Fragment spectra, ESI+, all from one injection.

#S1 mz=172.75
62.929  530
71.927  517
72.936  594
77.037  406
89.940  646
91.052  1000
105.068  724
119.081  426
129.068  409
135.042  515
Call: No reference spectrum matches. No formula scored well. Eluted at 25.8 min.

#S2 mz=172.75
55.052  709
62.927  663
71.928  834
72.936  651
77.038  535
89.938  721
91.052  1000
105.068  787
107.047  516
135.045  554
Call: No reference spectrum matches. No formula scored well. Eluted at 25.8 min.

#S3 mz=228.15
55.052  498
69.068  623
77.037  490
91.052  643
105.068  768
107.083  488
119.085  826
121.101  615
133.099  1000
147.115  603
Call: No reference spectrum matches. No formula scored well. Low-mass fragments fit 119.085 C9H11+. Eluted at 25.8 min.

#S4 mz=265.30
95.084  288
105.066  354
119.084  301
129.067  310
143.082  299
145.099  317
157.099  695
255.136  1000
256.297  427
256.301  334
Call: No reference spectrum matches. No formula scored well. Eluted at 25.8 min.

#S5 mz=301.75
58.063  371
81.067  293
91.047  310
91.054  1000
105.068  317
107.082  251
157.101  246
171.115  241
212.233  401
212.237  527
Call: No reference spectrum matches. No formula scored well. Eluted at 25.8 min.

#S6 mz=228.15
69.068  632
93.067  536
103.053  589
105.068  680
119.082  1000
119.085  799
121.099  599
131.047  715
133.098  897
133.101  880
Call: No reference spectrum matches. No formula scored well. Low-mass fragments fit 119.085 C9H11+. Eluted at 25.8 min.

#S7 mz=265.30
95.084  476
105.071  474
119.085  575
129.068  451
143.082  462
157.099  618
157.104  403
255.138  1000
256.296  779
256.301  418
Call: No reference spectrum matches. No formula scored well. Eluted at 25.8 min.

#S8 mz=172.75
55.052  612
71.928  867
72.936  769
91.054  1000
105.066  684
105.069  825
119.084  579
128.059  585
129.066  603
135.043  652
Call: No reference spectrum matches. No formula scored well. Eluted at 25.8 min.

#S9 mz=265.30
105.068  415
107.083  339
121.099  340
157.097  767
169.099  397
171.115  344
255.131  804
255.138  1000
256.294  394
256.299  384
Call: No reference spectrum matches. No formula scored well. Eluted at 25.8 min.

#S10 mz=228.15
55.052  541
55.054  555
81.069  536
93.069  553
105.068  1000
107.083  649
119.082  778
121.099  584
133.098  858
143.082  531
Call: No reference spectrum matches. No formula scored well. Low-mass fragments fit 55.054 C4H7+. Eluted at 25.8 min.

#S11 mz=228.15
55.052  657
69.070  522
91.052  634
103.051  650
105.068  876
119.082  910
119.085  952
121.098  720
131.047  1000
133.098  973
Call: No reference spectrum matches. No formula scored well. Low-mass fragments fit 121.098 C4H13N2O2+, 119.085 C9H11+, 69.070 C5H9+. Eluted at 25.8 min.

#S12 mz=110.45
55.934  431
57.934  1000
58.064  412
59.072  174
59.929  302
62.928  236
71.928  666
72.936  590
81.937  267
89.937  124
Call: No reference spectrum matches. No formula scored well. Eluted at 25.8 min.

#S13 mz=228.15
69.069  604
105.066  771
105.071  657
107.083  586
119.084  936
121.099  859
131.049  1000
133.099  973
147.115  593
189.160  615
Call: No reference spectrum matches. No formula scored well. Eluted at 25.8 min.

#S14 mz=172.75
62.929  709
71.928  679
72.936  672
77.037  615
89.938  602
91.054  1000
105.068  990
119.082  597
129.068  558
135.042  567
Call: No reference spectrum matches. No formula scored well. Eluted at 25.8 min.

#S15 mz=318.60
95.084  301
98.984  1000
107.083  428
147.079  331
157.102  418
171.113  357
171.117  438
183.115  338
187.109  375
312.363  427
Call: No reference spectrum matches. No formula scored well. Eluted at 25.8 min.

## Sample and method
Study organism: Water
Study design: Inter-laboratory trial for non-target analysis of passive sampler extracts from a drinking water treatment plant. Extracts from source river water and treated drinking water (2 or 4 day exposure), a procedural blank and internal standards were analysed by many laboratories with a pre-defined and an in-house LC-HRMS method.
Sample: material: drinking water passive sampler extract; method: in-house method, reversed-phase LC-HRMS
Tags: Network
Accession: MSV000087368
